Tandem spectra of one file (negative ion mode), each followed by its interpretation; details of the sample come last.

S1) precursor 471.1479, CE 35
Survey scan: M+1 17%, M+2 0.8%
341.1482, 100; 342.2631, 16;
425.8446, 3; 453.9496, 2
Unknown. Eluted at 16.9 min.

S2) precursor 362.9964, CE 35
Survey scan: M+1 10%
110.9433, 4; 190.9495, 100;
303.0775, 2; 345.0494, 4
Reads as inorganic or metal-containing ion. A better scan would help confirm this. (p = 0.78). Eluted at 16.9 min.

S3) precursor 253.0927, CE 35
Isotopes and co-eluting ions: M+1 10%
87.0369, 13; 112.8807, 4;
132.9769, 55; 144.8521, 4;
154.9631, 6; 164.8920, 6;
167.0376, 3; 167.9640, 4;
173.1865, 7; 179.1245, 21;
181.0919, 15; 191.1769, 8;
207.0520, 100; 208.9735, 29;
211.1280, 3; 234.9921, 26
Best ion formula, uncertain: C9H17O8-. Eluted at 16.8 min.

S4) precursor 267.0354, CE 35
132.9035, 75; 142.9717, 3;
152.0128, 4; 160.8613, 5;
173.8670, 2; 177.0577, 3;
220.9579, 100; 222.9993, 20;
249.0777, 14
Best ion formula, uncertain: C8H11O10-. This ion alone may not settle the call. Some main peaks are unassigned, so the spectrum may be mixed. Eluted at 16.7 min.

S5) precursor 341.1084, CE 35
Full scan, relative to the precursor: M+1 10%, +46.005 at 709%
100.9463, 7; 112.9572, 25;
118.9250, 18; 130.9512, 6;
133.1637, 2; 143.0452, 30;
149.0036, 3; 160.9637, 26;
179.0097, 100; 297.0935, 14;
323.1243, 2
Best ion formula, uncertain: C12H21O11-. A better scan would help confirm this. Some main peaks are unassigned, so the spectrum may be mixed. Eluted at 16.8 min.

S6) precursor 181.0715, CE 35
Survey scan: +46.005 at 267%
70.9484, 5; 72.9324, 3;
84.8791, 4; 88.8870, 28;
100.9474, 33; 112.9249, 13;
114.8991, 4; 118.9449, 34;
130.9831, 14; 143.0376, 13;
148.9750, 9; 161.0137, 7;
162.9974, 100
Best ion formula, uncertain: C6H13O6-. Some main peaks are unassigned, so the spectrum may be mixed. Eluted at 17.0 min.

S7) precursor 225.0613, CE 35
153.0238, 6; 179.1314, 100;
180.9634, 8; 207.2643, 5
The ion is C7H13O8-. A better scan would help confirm this. Some main peaks are unassigned, so the spectrum may be mixed. The spectrum may be mixed. Eluted at 16.9 min.

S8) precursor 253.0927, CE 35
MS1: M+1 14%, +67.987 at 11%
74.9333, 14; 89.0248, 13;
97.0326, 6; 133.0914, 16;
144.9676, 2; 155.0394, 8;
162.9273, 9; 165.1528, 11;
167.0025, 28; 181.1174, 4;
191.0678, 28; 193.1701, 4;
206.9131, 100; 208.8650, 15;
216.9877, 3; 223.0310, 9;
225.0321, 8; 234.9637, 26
Best ion formula, uncertain: C9H17O8-. A better scan would help confirm this. Some main peaks are unassigned, so the spectrum may be mixed. Eluted at 16.9 min.

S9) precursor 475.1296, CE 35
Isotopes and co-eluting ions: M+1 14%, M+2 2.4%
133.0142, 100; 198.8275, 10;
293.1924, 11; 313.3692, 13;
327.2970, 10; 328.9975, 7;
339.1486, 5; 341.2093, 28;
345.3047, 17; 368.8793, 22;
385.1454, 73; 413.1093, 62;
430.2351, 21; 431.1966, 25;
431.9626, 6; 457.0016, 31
Tentative formulas, best first: C21H23N4O7S- (score 0.11, explains 41%). Eluted at 16.7 min.

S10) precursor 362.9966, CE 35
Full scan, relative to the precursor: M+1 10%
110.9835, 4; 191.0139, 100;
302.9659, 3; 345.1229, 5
Reads as inorganic or metal-containing ion. A better scan would help confirm this. (p = 0.78). Eluted at 17.0 min.

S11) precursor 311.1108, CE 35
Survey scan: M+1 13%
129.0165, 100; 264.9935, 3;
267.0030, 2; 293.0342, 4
Not annotated. Eluted at 17.0 min.

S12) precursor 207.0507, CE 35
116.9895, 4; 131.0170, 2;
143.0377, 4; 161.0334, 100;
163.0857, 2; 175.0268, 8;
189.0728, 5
Best ion formula, uncertain: C7H11O7-. Some main peaks are unassigned, so the spectrum may be mixed. Eluted at 16.6 min.

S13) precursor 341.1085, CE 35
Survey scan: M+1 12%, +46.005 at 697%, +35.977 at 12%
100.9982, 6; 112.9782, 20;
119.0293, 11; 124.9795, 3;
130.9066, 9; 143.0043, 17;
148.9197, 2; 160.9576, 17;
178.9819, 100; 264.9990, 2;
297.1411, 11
Best ion formula, uncertain: C12H21O11-. A better scan would help confirm this. Eluted at 16.9 min.

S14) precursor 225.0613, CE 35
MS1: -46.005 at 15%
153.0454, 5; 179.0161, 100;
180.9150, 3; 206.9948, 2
The ion is C7H13O8-. A better scan would help confirm this. Some main peaks are unassigned, so the spectrum may be mixed. Eluted at 17.0 min.

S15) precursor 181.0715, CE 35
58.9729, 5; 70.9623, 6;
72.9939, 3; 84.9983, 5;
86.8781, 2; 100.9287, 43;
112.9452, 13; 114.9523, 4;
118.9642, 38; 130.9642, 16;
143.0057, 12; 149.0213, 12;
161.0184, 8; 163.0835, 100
Best ion formula, uncertain: C6H13O6-. A better scan would help confirm this. Some main peaks are unassigned, so the spectrum may be mixed. The spectrum may be mixed. Eluted at 16.9 min.

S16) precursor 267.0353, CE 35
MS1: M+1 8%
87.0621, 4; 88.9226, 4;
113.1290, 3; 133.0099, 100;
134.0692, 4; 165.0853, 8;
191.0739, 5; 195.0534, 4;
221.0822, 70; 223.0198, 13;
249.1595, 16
Best ion formula, uncertain: C8H11O10-. This ion alone may not settle the call. Some main peaks are unassigned, so the spectrum may be mixed. Eluted at 16.7 min.

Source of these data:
Listed for the study as a whole: Petroselinum crispum, blank sample
MS platform: LTQ-FT (Thermo Fisher Scientific)
Sample metadata: organism: Petroselinum crispum; treatment: cultivation shelf grown, 15N labeled; tissue: root; cultivar: Paramount
Data set: LC-MS analysis of parsley
